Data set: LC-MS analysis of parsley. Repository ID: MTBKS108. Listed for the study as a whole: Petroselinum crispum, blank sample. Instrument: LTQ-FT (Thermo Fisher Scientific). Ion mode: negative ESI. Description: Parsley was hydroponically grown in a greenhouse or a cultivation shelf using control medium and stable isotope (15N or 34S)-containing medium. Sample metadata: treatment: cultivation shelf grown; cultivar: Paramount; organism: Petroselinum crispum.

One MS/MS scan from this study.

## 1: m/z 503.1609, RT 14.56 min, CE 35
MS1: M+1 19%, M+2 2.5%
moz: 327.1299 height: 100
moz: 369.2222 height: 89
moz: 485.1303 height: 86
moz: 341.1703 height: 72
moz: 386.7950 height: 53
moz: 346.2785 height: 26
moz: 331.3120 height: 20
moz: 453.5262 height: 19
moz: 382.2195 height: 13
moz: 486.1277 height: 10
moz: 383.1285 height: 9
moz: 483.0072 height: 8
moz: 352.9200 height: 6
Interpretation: Neutral losses: C6H8O6 to 327.1299. Ion formula probably C18H31O16-. Some main peaks are unassigned, so the spectrum may be mixed.
